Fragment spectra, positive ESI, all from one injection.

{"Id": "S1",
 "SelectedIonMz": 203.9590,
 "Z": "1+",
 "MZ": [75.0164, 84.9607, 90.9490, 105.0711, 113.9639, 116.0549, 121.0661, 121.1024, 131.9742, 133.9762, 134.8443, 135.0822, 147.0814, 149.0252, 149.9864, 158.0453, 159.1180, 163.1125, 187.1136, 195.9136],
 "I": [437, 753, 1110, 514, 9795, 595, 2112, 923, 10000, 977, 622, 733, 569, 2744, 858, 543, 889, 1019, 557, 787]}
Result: Likely inorganic or metal-containing ion. Retention 0.0 min.

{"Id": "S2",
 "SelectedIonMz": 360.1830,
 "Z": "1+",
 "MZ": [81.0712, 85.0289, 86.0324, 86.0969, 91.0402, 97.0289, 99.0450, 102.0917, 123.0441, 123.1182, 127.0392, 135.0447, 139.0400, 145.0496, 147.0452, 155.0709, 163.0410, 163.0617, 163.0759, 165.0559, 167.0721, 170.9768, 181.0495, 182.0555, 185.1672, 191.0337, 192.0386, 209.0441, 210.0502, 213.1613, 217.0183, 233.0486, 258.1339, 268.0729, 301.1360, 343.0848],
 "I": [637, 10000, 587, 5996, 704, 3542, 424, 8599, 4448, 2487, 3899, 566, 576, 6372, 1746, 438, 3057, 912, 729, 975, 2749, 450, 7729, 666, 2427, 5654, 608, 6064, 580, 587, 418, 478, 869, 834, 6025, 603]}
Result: Fragments with one fitting formula: 145.0496 C6H9O4+, 127.0392 C6H7O3+, 123.0441 C7H7O2+, 102.0917 C5H12NO+, 97.0289 C5H5O2+, 86.0969 C5H12N+, 85.0289 C4H5O2+. Possible markers: 86.0969 (leucine or isoleucine immonium). Candidate ion formulas, none certain: C17H30NO5S+ 0.12. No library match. Retention 0.7 min.

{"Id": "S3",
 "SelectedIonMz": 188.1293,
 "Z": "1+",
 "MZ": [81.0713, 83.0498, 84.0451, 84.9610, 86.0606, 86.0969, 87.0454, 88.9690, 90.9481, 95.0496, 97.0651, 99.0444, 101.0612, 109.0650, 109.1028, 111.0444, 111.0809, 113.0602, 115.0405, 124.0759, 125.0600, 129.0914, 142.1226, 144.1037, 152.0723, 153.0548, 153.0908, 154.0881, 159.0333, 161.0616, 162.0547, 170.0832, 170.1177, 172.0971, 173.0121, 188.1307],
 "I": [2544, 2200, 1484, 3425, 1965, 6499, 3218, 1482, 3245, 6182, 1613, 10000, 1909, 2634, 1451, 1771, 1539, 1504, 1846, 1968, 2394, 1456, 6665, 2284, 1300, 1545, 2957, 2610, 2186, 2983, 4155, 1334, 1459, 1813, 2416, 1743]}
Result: Ion C9H18NO3+, likely [M+H]+ of C9H17NO3; structure open. Retention 0.5 min.
Peak assignments: 83.0498 C5H7O+; 84.0451 C4H6NO+; 86.0606 C4H8NO+; 86.0969 C5H12N+; 95.0496 C6H7O+; 97.0651 C6H9O+; 99.0444 C5H7O2+; 109.0650 C7H9O+; 111.0444 C6H7O2+; 111.0809 C7H11O+; 113.0602 C6H9O2+; 124.0759 C7H10NO+; 125.0600 C7H9O2+; 129.0914 C7H13O2+; 142.1226 C8H16NO+; 153.0908 C9H13O2+; 170.1177 C9H16NO2+; 172.0971 C8H14NO3+

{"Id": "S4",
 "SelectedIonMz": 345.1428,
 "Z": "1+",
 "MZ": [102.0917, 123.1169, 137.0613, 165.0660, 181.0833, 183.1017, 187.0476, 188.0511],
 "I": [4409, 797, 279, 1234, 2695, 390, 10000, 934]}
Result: Fragments with one fitting formula: 123.1169 C9H15+, 102.0917 C5H12NO+. Formula: undetermined. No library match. Retention 1.2 min.

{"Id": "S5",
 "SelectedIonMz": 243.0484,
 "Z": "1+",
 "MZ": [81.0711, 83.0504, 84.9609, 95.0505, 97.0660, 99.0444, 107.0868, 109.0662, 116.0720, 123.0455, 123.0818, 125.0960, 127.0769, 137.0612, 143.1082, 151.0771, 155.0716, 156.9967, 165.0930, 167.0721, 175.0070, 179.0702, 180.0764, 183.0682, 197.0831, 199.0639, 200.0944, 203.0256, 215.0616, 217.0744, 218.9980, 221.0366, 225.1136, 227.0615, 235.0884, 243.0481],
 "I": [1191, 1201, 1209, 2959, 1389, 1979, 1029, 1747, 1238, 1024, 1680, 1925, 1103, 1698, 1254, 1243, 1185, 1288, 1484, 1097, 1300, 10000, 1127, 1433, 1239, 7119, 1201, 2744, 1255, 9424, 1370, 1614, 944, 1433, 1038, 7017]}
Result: Fragments with one fitting formula: 99.0444 C5H7O2+. Formula: undetermined. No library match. Retention 0.9 min.

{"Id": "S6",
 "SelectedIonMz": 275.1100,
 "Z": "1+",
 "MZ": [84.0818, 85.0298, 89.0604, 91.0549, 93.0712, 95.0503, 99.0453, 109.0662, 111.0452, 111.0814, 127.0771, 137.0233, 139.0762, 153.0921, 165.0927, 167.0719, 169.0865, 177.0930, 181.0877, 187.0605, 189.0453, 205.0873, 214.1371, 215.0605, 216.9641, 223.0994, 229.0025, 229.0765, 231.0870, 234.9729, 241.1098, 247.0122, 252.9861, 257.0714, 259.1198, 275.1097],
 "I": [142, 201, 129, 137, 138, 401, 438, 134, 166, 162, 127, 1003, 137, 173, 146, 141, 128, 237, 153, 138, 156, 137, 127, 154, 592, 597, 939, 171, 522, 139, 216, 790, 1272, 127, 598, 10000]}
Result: Fragments with one fitting formula: 91.0549 C7H7+. Formula: undetermined. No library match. Retention 0.9 min.

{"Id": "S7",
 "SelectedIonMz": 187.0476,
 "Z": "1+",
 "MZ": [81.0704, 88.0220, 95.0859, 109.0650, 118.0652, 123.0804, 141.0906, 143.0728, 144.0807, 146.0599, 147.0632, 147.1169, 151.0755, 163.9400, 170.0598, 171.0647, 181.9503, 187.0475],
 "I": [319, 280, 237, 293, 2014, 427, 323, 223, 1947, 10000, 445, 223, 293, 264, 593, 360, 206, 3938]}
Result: Fragments with one fitting formula: 118.0652 C8H8N+. Formula: undetermined. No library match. Retention 1.1 min.

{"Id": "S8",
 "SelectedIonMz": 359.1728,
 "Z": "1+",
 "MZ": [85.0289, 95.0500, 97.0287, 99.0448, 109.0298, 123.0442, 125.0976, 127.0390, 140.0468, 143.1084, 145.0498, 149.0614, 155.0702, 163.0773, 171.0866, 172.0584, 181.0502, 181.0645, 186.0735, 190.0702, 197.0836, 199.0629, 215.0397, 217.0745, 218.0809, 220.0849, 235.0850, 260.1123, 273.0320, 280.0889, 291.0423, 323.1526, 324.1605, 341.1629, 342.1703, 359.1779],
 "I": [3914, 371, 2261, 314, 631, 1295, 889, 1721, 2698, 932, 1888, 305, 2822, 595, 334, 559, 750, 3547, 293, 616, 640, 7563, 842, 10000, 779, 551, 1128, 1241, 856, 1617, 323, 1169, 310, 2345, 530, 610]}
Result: Precursor loses H2O to 341.1629, 2 H2O to 323.1526. Fragments with one fitting formula: 155.0702 C8H11O3+, 145.0498 C6H9O4+, 127.0390 C6H7O3+, 123.0442 C7H7O2+, 97.0287 C5H5O2+, 85.0289 C4H5O2+. Candidate ion formulas, none certain: C16H28N2O5P+ 0.20. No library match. Retention 1.0 min.

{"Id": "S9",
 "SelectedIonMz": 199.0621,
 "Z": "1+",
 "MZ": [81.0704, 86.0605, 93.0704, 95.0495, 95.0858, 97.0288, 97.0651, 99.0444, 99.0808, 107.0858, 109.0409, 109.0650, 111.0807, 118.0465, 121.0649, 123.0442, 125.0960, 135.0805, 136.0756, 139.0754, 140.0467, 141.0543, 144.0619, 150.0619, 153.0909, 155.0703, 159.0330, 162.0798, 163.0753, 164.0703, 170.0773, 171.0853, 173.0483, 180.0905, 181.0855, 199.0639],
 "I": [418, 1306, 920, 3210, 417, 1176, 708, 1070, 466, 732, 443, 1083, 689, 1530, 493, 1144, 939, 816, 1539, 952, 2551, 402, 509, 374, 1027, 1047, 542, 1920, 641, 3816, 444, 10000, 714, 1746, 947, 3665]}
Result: Fragments with one fitting formula: 136.0756 C8H10NO+, 123.0442 C7H7O2+, 111.0807 C7H11O+, 109.0650 C7H9O+, 107.0858 C8H11+, 99.0444 C5H7O2+, 97.0651 C6H9O+, 97.0288 C5H5O2+, 95.0495 C6H7O+, 93.0704 C7H9+, 86.0605 C4H8NO+. Possible markers: 136.0756 (tyrosine immonium). Formula: undetermined. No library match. Retention 1.0 min.

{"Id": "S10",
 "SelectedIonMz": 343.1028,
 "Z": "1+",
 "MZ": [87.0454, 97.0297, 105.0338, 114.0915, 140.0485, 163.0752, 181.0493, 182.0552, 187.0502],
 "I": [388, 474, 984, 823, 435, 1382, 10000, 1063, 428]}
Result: Precursor loses C6H10O5 to 181.0493. Fragments with one fitting formula: 114.0915 C6H12NO+. Formula: undetermined. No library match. Retention 1.1 min.

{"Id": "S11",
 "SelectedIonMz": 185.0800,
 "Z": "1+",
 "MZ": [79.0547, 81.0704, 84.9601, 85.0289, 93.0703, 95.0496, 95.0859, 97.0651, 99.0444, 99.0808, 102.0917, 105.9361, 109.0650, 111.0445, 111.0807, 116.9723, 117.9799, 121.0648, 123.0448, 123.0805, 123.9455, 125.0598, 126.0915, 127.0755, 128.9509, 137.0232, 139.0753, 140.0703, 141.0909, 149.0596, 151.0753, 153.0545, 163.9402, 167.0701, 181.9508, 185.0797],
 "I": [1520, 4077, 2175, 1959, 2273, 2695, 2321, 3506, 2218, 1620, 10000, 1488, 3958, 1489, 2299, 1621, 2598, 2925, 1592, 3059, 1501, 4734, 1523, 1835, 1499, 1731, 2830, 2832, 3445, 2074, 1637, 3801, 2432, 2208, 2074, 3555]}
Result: Ion C9H13O4+, likely [M+H]+ of C9H12O4; structure open. Retention 0.7 min.
Chance of each structure for C9H12O4 [M+H]+: Vanylglycol, COc1cc(C(O)CO)ccc1O 0.15; something else 0.85
Peak assignments: 79.0547 C6H7+; 81.0704 C6H9+; 85.0289 C4H5O2+; 93.0703 C7H9+; 95.0496 C6H7O+; 95.0859 C7H11+; 97.0651 C6H9O+; 99.0444 C5H7O2+; 99.0808 C6H11O+; 109.0650 C7H9O+; 111.0445 C6H7O2+; 111.0807 C7H11O+; 121.0648 C8H9O+; 123.0448 C7H7O2+; 125.0598 C7H9O2+; 127.0755 C7H11O2+; 137.0232 C7H5O3+; 139.0753 C8H11O2+; 141.0909 C8H13O2+; 149.0596 C9H9O2+; 153.0545 C8H9O3+; 167.0701 C9H11O3+; 185.0797 C9H13O4+ precursor

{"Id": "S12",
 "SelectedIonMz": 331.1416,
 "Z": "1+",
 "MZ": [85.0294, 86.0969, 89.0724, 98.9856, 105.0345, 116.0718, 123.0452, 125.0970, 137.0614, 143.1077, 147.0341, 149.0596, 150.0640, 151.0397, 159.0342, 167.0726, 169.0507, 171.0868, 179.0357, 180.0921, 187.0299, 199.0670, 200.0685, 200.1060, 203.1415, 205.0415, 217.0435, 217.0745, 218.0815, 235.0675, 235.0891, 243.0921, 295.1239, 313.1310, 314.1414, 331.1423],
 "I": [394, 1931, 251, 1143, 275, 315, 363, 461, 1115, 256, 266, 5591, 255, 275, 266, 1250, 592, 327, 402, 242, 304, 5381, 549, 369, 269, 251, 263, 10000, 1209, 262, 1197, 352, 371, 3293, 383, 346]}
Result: Precursor loses H2O to 313.1310. Fragments with one fitting formula: 169.0507 C9H5N4+, 86.0969 C5H12N+. Possible markers: 86.0969 (leucine or isoleucine immonium). Candidate ion formulas, none certain: C14H24N2O5P+ 0.27. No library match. Retention 1.0 min.

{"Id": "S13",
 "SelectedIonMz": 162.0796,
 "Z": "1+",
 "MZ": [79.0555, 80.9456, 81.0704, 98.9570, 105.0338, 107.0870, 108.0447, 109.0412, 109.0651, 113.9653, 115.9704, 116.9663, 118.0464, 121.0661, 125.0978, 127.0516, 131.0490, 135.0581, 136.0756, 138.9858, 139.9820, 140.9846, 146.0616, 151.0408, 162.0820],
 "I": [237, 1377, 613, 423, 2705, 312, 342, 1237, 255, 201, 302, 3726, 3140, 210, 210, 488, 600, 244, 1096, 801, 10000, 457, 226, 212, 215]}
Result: Fragments with one fitting formula: 81.0704 C6H9+. Formula: undetermined. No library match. Retention 1.0 min.

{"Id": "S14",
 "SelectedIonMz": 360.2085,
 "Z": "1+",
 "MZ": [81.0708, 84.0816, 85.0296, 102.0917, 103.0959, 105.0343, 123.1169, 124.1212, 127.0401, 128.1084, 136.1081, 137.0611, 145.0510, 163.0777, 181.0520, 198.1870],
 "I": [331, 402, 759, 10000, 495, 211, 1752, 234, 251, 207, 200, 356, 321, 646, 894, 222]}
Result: Fragments with one fitting formula: 123.1169 C9H15+, 102.0917 C5H12NO+. Formula: undetermined. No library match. Retention 1.3 min.

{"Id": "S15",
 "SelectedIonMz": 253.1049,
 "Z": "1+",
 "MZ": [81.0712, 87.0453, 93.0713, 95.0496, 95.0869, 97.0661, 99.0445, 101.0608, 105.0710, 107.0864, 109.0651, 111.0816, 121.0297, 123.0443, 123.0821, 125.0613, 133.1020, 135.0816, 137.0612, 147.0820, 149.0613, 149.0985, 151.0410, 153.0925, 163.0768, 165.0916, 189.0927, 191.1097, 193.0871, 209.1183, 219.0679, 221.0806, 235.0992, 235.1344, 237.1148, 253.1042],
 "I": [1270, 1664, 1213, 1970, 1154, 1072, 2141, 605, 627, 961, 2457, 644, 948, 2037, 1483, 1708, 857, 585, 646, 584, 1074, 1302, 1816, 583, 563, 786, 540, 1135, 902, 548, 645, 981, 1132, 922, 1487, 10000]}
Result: Ion C11H18NaO5+, likely [M+Na]+ of C11H18O5; structure open. Retention 1.5 min.

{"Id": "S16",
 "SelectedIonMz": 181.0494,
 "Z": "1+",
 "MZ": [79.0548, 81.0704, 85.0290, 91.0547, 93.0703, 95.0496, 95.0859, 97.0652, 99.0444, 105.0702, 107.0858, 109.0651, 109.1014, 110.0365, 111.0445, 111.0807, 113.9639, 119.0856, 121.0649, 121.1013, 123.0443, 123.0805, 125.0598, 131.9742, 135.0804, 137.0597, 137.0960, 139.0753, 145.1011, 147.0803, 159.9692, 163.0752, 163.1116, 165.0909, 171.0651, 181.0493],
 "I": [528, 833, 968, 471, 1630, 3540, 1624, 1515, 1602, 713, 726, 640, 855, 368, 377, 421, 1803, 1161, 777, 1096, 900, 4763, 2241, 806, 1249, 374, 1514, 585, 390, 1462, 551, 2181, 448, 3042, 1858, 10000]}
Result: Ion formula C9H9O4+; adduct and structure open. Some main peaks are unassigned, so the spectrum may be mixed. Retention 1.8 min.

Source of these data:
Species named by the depositors: Bike
Acquired on: Q Exactive
Preparation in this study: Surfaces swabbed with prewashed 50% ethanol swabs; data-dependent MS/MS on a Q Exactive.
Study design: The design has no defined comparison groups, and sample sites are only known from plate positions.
Material: swab of bike, helmet or lock surface
Extract: 50% ethanol swab
Setting: bike and helmet surfaces
Data set: Wide MS Course Human Habitat Group 1
MassIVE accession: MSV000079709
